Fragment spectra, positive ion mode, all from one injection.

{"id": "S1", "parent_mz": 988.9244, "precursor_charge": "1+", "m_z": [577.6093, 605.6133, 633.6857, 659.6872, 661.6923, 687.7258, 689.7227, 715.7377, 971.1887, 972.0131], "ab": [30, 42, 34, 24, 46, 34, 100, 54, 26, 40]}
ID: Ion formula probably C63H122NO6+. It comes off at 31.2 min.

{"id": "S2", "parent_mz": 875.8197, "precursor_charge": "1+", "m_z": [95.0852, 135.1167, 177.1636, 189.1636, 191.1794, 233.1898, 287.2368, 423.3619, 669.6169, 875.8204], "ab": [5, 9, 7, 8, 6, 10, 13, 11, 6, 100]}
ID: Small ions: 135.1167 C10H15+, 95.0852 C7H11+. Formula: undetermined. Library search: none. It comes off at 31.2 min.

{"id": "S3", "parent_mz": 743.6758, "precursor_charge": "1+", "m_z": [95.0851, 97.1008, 109.1008, 123.1165, 221.0470, 384.3263, 386.3408, 401.3528, 605.2346, 674.3048], "ab": [53, 39, 54, 35, 33, 86, 97, 50, 100, 87], "annotation": ["C7H11+", "C7H13+", "C8H13+", "C9H15+", "", "C26H42NO+", "C26H44NO+", "C26H45N2O+", "", ""]}
ID: Ion formula probably C49H88N2NaO+. A better scan would help confirm this. Estimated probability 0.79. It comes off at 31.2 min.

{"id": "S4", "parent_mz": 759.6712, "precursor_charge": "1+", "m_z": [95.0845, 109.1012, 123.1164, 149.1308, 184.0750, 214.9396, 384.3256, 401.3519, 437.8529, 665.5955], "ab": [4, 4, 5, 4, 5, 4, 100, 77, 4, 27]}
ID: Small ions: 123.1164 C9H15+. Candidate ion formulas, none certain: C44H92N2O5P+ 0.25; C51H87N2O2+ 0.17. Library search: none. It comes off at 31.3 min.

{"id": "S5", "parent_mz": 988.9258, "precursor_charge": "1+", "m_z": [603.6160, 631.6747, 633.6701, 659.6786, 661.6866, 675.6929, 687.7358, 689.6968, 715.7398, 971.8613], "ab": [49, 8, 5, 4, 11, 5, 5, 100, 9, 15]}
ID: Ion formula probably C63H122NO6+. It comes off at 31.3 min.

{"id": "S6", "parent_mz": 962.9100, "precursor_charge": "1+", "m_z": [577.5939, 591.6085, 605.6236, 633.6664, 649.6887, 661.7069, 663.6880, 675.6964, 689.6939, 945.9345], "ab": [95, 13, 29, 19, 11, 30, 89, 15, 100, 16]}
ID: Ion formula probably C61H120NO6+. A better scan would help confirm this. It comes off at 31.4 min.

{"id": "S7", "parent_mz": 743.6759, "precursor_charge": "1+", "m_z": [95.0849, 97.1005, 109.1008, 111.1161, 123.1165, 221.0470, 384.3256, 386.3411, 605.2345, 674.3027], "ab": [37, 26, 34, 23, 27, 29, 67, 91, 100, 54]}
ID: Small ions: 123.1165 C9H15+, 111.1161 C8H15+, 109.1008 C8H13+, 97.1005 C7H13+, 95.0849 C7H11+. Formula: undetermined. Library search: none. It comes off at 31.4 min.

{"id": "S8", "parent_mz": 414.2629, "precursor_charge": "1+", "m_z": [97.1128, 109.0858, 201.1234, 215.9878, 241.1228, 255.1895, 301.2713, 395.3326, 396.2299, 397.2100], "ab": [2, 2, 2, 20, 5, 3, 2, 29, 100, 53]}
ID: Ion formula probably C25H36NO4+. It comes off at 31.4 min.

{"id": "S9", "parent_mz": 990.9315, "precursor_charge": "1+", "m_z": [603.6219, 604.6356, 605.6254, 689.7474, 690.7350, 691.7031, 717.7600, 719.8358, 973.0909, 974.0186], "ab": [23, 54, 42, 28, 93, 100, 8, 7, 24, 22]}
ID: Ion formula C63H122NO6+; adduct and structure open. What was isolated is the M+2 isotope of that ion. It comes off at 31.4 min.

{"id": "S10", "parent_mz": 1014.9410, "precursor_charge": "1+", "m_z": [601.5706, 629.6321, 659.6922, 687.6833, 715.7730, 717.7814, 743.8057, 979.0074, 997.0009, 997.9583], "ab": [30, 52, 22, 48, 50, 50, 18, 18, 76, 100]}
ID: Ion formula probably C65H124NO6+. It comes off at 31.4 min.

{"id": "S11", "parent_mz": 944.8985, "precursor_charge": "1+", "m_z": [95.0852, 109.1010, 111.1161, 295.2993, 323.3305, 439.0704, 475.4278, 518.4901, 590.2875, 791.7045], "ab": [35, 20, 25, 36, 100, 20, 38, 78, 23, 20], "annotation": ["C7H11+", "C8H13+", "C8H15+", "C20H39O+", "C22H43O+", "", "C35H55+", "C34H64NO2+", "", ""]}
ID: Ion formula probably C61H118NO5+. Estimated probability 0.71. It comes off at 31.5 min.

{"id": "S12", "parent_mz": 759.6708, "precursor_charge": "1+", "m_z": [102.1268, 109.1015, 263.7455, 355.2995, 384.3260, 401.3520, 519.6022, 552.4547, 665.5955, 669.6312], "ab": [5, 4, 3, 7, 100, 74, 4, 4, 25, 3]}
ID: Candidate ion formulas, none certain: C44H92N2O5P+ 0.21. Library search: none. It comes off at 31.5 min.

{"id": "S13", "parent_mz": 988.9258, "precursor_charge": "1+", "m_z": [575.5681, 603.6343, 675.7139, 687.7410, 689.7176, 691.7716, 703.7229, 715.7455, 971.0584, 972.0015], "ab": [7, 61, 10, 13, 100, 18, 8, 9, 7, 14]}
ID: Ion C63H122NO6+, likely [M+NH4]+ of C63H118O6; structure open. It comes off at 31.5 min.

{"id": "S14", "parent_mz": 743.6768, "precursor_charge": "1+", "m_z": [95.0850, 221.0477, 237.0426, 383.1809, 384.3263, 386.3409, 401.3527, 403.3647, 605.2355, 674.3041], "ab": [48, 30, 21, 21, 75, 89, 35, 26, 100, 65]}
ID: Small ions: 95.0850 C7H11+. Formula: undetermined. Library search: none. It comes off at 31.5 min.

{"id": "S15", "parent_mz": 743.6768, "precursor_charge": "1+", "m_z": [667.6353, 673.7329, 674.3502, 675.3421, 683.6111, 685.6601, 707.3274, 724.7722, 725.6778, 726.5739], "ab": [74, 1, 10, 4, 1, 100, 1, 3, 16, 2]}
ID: Candidate ion formulas, none certain: C44H92N2O4P+ 0.14. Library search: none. It comes off at 31.5 min.

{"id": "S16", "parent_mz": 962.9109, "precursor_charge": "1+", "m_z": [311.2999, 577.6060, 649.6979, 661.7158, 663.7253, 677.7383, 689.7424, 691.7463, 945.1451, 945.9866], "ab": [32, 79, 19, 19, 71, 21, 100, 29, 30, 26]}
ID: Ion formula probably C61H120NO6+. It comes off at 31.6 min.

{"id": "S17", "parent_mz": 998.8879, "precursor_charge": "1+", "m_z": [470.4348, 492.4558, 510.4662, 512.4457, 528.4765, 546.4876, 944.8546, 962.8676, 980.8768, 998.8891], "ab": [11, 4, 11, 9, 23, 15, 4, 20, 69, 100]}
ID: Losses from the precursor: H2O to 980.8768, 2 H2O to 962.8676. Formula: undetermined. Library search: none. It comes off at 31.6 min.

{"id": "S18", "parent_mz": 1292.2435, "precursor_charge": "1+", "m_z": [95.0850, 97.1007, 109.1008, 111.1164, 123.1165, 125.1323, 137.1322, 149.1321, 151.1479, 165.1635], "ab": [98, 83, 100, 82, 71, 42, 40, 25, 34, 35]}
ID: Small ions: 165.1635 C12H21+, 151.1479 C11H19+, 149.1321 C11H17+, 137.1322 C10H17+, 125.1323 C9H17+, 123.1165 C9H15+, 111.1164 C8H15+, 109.1008 C8H13+, 97.1007 C7H13+, 95.0850 C7H11+. Formula: undetermined. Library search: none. It comes off at 31.7 min.

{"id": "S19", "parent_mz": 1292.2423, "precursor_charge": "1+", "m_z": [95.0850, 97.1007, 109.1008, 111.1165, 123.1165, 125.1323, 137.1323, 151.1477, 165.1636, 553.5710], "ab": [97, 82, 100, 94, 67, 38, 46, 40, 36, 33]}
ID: Small ions: 165.1636 C12H21+, 151.1477 C11H19+, 137.1323 C10H17+, 125.1323 C9H17+, 123.1165 C9H15+, 111.1165 C8H15+, 109.1008 C8H13+, 97.1007 C7H13+, 95.0850 C7H11+. Formula: undetermined. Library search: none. It comes off at 31.7 min.

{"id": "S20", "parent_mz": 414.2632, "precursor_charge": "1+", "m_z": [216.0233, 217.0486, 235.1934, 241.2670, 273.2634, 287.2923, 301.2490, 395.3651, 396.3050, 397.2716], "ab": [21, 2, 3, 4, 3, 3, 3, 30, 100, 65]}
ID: Ion formula probably C25H36NO4+. A better scan would help confirm this. Much of the strong signal is not assigned to this ion. It comes off at 31.7 min.

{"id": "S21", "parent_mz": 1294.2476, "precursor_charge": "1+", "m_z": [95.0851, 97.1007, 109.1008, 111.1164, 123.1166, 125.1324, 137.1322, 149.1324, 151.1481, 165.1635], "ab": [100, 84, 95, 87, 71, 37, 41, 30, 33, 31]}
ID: Small ions: 165.1635 C12H21+, 151.1481 C11H19+, 149.1324 C11H17+, 137.1322 C10H17+, 125.1324 C9H17+, 123.1166 C9H15+, 111.1164 C8H15+, 109.1008 C8H13+, 97.1007 C7H13+, 95.0851 C7H11+. Formula: undetermined. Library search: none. It comes off at 31.8 min.

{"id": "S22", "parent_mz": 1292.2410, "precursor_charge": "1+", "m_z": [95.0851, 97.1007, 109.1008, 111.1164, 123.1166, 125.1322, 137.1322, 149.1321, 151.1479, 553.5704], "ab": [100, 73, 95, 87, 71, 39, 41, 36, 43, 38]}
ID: Small ions: 151.1479 C11H19+, 149.1321 C11H17+, 137.1322 C10H17+, 125.1322 C9H17+, 123.1166 C9H15+, 111.1164 C8H15+, 109.1008 C8H13+, 97.1007 C7H13+, 95.0851 C7H11+. Formula: undetermined. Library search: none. It comes off at 31.8 min.

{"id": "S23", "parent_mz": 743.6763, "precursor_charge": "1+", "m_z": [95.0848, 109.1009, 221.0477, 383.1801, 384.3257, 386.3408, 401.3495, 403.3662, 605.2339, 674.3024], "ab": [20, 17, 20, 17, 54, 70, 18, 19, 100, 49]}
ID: Ion formula probably C49H88N2NaO+. A better scan would help confirm this. It comes off at 31.9 min.

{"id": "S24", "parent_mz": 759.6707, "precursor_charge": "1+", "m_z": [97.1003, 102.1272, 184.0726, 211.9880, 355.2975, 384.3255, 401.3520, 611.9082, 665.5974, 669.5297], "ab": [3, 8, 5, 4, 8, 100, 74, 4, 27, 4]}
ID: Small ions: 102.1272 C6H16N+. Candidate ion formulas, none certain: C44H92N2O5P+ 0.12. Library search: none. It comes off at 32.0 min.

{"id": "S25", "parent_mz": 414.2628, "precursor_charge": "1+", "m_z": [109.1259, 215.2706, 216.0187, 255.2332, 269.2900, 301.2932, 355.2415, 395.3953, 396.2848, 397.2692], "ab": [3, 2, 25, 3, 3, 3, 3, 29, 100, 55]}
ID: Ion formula C25H36NO4+; adduct and structure open. A better scan would help confirm this. Much of the strong signal is not assigned to this ion. It comes off at 32.0 min.

{"id": "S26", "parent_mz": 743.6763, "precursor_charge": "1+", "m_z": [95.0851, 97.1005, 109.1010, 221.0488, 384.3257, 386.3408, 401.3508, 403.3681, 605.2345, 674.3038], "ab": [21, 22, 23, 21, 52, 74, 24, 24, 100, 70], "annotation": ["C7H11+", "C7H13+", "C8H13+", "", "C26H42NO+", "C26H44NO+", "", "C26H47N2O+", "", ""]}
ID: Ion formula probably C49H88N2NaO+. A better scan would help confirm this. Estimated probability 0.74. It comes off at 32.1 min.

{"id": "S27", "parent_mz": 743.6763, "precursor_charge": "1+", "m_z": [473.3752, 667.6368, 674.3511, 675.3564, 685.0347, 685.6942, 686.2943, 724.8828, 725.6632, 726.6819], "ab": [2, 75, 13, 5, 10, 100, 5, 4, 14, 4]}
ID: Ion formula probably C49H88N2NaO+. A better scan would help confirm this. Much of the strong signal is not assigned to this ion. It comes off at 32.1 min.

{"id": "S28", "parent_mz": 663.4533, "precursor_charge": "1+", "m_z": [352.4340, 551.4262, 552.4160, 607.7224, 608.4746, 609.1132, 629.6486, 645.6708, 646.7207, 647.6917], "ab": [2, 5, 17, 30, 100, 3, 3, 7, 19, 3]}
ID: Ion formula C42H64O4P+; adduct and structure open. A better scan would help confirm this. It comes off at 32.1 min.

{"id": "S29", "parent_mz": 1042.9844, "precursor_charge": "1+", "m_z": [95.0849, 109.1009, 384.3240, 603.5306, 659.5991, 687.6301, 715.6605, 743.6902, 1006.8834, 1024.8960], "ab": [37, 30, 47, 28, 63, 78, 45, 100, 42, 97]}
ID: Small ions: 109.1009 C8H13+, 95.0849 C7H11+. Formula: undetermined. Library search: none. It comes off at 32.1 min.

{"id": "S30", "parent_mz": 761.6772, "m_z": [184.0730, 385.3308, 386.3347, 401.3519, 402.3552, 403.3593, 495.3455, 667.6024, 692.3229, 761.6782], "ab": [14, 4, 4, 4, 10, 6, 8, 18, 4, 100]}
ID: Formula: undetermined. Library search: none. It comes off at 32.2 min.

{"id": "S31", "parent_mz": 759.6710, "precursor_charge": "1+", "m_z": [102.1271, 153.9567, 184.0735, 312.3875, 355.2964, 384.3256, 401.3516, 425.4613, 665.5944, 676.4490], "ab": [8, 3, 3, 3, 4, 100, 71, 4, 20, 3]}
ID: Small ions: 102.1271 C6H16N+. Candidate ion formulas, none certain: C44H92N2O5P+ 0.15. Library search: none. It comes off at 32.2 min.

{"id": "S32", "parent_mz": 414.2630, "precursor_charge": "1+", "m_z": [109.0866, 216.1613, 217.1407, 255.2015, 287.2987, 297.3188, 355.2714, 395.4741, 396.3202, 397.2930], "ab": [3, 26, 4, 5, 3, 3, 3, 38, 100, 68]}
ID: Ion formula C25H36NO4+; adduct and structure open. A better scan would help confirm this. Much of the strong signal is not assigned to this ion. It comes off at 32.2 min.

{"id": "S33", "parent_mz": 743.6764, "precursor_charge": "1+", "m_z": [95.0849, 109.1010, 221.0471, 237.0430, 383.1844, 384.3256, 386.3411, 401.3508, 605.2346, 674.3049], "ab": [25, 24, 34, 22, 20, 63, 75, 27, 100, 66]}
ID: Ion formula probably C49H88N2NaO+. A better scan would help confirm this. It comes off at 32.2 min.

{"id": "S34", "parent_mz": 743.6764, "precursor_charge": "1+", "m_z": [473.3480, 667.6645, 674.3578, 675.4134, 685.6337, 686.4670, 715.4656, 724.9883, 725.6453, 726.5096], "ab": [2, 76, 14, 4, 100, 3, 2, 4, 12, 3], "annotation": ["", "", "", "", "C46H82N2Na+ (C3H6O lost)", "", "", "", "", ""]}
ID: Ion formula probably C49H88N2NaO+. A better scan would help confirm this. Estimated probability 0.79. It comes off at 32.2 min.

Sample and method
Source given for the study: soil microbial community
Mass spectrometer: LTQ Orbitrap Velos Pro
Time: 10 min after wet-up
Material: arid grassland soil
Treatment: rewetting with water to 19% gravimetric water
Method: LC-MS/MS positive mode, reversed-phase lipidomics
Data set: Influence of drought and wet-up on the soil lipidome (PNNL Soils SFA)
